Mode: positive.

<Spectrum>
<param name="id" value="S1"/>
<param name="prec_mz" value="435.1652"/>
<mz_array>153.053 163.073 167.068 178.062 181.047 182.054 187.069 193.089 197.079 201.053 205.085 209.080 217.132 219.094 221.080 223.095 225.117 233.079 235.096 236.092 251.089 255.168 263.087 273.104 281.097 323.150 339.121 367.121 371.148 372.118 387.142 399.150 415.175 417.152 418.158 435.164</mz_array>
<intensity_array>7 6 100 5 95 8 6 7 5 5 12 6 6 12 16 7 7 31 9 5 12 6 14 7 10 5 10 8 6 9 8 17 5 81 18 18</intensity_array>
<annotation>"C8H9O3+" "C10H11O2+" "C9H11O3+" "" "C9H9O4+" "" "" "" "C10H13O4+" "C12H9O3+" "C12H13O3+" "C11H13O4+" "" "" "C12H13O4+" "C12H15O4+" "" "C13H13O4+" "C13H15O4+" "" "C13H15O5+ loss of C9H12O4" "" "" "" "" "C17H23O6+ loss of C5H4O3" "C20H19O5+ loss of C2H8O4" "" "C21H23O6+ loss of CH2O2 + H2O" "" "C21H23O7+ loss of CH4O2" "" "" "C22H25O8+ loss of H2O" "" "precursor"</annotation>
</Spectrum>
[M+H]+ of C22H26O9; best candidate, uncertain: Ciwujiatone, COc1cc(C(=O)C2COC(c3cc(OC)c(O)c(OC)c3)C2CO)cc(OC)c1O. Class: Furanoid lignans. (p = 0.58). Elutes at 156 s.
Ranked candidates for C22H26O9 [M+H]+: Ciwujiatone, COc1cc(C(=O)C2COC(c3cc(OC)c(O)c(OC)c3)C2CO)cc(OC)c1O 0.58; other 0.42

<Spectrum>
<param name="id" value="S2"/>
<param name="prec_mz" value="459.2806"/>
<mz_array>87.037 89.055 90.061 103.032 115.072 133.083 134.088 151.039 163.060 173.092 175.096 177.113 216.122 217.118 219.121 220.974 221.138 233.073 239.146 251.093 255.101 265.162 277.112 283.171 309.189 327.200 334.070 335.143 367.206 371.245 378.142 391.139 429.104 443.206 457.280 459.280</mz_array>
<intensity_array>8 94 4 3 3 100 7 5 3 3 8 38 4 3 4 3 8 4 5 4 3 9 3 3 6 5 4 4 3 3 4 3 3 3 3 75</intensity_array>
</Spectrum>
Composition C20H43O11+; not identified further. This scan alone may not settle the call. Some main peaks are unassigned, so the spectrum may be mixed. Elutes at 151 s.

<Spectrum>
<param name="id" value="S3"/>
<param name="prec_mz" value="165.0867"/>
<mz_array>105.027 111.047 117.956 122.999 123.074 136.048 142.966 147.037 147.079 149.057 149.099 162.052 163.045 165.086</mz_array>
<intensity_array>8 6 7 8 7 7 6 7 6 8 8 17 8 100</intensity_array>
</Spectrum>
Tentative composition C8H14NaO2+. Another ion of the same compound would help confirm this. Elutes at 152 s.

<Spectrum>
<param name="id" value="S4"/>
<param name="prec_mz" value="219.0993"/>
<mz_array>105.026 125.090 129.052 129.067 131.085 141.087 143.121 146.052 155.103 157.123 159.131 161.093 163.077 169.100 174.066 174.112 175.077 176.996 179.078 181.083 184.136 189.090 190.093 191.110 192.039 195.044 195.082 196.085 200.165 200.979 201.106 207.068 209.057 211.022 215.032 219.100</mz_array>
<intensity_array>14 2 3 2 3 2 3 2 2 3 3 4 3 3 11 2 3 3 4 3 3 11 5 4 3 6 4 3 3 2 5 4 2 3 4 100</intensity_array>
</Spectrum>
Composition C13H15O3+; not identified further. This scan alone may not settle the call. Elutes at 161 s.

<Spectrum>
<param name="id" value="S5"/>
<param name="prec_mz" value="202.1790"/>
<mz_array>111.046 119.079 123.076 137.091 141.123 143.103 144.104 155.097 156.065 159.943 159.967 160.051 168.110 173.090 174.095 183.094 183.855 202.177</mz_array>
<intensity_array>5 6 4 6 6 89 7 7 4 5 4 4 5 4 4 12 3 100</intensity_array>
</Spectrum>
Composition C11H24NO2+; not identified further. This scan alone may not settle the call. Some main peaks are unassigned, so the spectrum may be mixed. Elutes at 156 s.

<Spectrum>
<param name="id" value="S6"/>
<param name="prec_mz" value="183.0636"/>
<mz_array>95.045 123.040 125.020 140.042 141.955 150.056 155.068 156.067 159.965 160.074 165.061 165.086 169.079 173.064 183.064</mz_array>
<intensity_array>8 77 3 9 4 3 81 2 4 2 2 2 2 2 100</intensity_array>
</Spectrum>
Tentative composition C9H11O4+. This scan alone may not settle the call. Elutes at 153 s.

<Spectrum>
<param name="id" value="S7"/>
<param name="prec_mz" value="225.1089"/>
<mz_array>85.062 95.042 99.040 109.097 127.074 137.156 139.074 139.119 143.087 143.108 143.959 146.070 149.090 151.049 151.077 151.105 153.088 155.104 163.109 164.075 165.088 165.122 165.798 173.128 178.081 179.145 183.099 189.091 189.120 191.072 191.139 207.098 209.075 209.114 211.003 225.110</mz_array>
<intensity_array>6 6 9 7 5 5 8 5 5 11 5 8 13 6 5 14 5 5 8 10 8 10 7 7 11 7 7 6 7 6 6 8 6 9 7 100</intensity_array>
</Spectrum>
Composition C10H18NaO4+; not identified further. Another ion of the same compound would help confirm this. Elutes at 151 s.

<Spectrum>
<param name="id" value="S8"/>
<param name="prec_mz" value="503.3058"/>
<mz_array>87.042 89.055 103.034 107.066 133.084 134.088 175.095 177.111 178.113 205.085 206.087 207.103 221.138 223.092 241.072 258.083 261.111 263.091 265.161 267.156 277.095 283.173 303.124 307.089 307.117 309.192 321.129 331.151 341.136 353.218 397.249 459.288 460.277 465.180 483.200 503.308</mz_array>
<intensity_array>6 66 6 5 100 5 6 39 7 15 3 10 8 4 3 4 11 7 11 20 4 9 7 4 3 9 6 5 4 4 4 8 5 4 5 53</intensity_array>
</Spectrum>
Best structure, with high confidence: undecaethylene glycol, OCCOCCOCCOCCOCCOCCOCCOCCOCCOCCOCCO (C22H46O12, [M+H]+). Some main peaks are unassigned, so the spectrum may be mixed. Elutes at 154 s.

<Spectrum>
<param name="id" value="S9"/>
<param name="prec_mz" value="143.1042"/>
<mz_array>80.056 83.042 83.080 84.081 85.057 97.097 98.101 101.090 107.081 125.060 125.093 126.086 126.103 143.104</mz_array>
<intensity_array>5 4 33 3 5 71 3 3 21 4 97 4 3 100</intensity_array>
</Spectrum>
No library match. No formula scored well. Mass differences fit H2O to 125.093, CH2O2 to 97.097. Elutes at 155 s.

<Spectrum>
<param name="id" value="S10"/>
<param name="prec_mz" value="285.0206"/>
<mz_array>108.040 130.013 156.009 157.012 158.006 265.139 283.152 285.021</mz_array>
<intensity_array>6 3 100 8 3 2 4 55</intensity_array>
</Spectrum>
[M+H]+ of C10H9ClN4O2S; best candidate, uncertain: Sulfaclozine, Nc1ccc(S(=O)(=O)Nc2cncc(Cl)n2)cc1. Class: Benzene and substituted derivatives. This scan alone may not settle the call. (p = 0.52). Elutes at 158 s.
Ranked candidates for C10H9ClN4O2S [M+H]+: Sulfaclozine, Nc1ccc(S(=O)(=O)Nc2cncc(Cl)n2)cc1 0.52; Sulfachloropyridazine, Nc1ccc(S(=O)(=O)Nc2ccc(Cl)nn2)cc1 0.22; other 0.26

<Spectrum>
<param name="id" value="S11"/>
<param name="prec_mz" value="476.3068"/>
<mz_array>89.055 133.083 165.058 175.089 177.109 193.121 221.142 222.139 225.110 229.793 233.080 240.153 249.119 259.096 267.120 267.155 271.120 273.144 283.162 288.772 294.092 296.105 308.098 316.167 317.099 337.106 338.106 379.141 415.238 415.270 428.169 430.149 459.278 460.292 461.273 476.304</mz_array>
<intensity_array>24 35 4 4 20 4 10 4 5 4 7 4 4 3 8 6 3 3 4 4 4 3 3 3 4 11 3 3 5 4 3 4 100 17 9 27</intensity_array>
<annotation>"" "" "" "" "" "" "" "" "C12H17O4+" "" "C13H13O4+" "" "" "" "" "" "" "" "" "" "" "" "" "" "" "" "" "" "" "" "" "" "C20H43O11+ loss of NH3" "" "" "precursor"</annotation>
</Spectrum>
Likely decaethylene glycol, OCCOCCOCCOCCOCCOCCOCCOCCOCCOCCO (C20H42O11, [M+NH4]+). This scan alone may not settle the call. (p = 0.79). Elutes at 151 s.
Ranked candidates for C20H42O11 [M+NH4]+: decaethylene glycol, OCCOCCOCCOCCOCCOCCOCCOCCOCCOCCO 0.79; COC(COCCOCCOCCOCCOCCOCCOCCOCCO)OC 0.03; other 0.18

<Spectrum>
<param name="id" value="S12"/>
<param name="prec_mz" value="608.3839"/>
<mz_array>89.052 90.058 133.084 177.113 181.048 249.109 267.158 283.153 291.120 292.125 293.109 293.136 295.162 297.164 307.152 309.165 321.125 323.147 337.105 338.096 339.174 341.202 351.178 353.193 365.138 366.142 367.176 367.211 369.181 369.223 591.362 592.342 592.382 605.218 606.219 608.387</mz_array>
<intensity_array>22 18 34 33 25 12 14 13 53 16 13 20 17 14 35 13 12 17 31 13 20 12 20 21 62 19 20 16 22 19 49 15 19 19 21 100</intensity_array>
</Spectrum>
Composition C26H58NO14+; not identified further. This scan alone may not settle the call. Elutes at 160 s.

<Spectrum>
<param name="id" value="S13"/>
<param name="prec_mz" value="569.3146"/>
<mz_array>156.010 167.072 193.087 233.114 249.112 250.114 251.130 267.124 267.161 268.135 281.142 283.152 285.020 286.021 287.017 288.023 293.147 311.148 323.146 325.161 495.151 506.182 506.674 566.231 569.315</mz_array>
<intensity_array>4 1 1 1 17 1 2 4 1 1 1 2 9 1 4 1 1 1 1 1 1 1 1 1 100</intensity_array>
<annotation>"" "" "" "" "C14H17O4+" "" "" "C14H19O5+" "" "" "" "" "" "" "" "" "" "" "" "" "" "" "" "" "precursor"</annotation>
</Spectrum>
Likely dodecaethylene glycol, OCCOCCOCCOCCOCCOCCOCCOCCOCCOCCOCCOCCO (C24H50O13, [M+Na]+). Another ion of the same compound would help confirm this. (p = 0.77). Elutes at 157 s.

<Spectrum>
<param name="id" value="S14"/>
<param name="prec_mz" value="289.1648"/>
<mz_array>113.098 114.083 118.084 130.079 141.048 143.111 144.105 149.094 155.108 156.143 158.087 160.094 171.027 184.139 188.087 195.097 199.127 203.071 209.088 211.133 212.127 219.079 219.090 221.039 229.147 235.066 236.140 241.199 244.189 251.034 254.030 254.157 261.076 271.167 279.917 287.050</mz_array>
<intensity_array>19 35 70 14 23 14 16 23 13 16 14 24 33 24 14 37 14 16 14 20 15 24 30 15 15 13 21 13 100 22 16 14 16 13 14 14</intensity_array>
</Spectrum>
Tentative composition C14H25O6+. This scan alone may not settle the call. Some main peaks are unassigned, so the spectrum may be mixed. Elutes at 155 s.

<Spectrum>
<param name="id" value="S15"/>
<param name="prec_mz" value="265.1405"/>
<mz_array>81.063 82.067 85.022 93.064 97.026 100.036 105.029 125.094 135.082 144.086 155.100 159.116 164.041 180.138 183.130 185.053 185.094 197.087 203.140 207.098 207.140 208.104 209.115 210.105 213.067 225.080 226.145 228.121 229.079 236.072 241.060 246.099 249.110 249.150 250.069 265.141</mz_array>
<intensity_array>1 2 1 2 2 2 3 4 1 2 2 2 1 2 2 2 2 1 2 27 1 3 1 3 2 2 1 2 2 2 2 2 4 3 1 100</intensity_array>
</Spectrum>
Tentative composition C15H21O4+. This scan alone may not settle the call. Elutes at 155 s.

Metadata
Sample origin: Homo sapiens
Mass spectrometer: maXis
Study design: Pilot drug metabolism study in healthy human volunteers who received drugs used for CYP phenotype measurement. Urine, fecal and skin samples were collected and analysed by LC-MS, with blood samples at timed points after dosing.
Clinical group: healthy
Material: skin
Project: DrugMetabolism
Repository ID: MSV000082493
